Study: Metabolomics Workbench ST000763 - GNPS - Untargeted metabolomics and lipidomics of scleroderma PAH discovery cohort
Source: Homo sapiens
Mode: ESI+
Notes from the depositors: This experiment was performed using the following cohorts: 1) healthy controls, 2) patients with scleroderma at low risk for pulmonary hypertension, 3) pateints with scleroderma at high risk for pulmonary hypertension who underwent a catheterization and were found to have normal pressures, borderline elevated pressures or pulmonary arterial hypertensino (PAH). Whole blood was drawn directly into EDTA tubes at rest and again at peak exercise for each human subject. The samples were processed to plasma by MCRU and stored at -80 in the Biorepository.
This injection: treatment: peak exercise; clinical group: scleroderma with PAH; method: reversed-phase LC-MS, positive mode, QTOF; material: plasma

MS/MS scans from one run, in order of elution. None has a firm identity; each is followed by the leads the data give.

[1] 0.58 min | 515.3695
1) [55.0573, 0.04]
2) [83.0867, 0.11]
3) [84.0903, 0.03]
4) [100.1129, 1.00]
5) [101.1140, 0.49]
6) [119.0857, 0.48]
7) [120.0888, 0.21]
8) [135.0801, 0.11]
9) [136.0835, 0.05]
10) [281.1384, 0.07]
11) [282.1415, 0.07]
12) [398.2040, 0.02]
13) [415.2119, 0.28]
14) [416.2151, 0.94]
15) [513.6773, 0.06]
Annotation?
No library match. No confident formula. Low-mass fragments fit 119.0857 C9H11+, 100.1129 C6H14N+.

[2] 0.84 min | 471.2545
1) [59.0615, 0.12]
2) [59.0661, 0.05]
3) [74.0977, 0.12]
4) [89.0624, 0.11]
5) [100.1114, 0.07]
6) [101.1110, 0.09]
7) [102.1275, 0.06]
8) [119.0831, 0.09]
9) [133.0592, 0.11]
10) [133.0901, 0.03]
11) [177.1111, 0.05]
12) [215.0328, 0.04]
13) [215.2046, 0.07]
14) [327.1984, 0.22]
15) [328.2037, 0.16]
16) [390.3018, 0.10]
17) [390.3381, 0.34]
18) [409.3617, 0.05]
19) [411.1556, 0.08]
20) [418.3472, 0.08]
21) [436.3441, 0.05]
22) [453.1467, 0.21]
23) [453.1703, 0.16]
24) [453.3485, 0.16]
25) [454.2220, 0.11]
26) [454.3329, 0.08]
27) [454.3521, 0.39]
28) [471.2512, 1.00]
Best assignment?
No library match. No confident formula. Low-mass fragments fit 102.1275 C6H16N+, 100.1114 C6H14N+.

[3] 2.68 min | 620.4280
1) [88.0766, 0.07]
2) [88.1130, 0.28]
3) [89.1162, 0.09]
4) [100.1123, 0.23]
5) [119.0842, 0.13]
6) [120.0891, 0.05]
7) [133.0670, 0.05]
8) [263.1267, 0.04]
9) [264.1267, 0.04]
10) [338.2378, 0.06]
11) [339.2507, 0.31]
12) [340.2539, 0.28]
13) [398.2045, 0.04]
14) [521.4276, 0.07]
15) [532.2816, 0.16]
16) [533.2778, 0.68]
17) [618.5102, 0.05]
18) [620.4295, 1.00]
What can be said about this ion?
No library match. No confident formula. Low-mass fragments fit 100.1123 C6H14N+, 88.1130 C5H14N+, 88.0766 C4H10NO+.
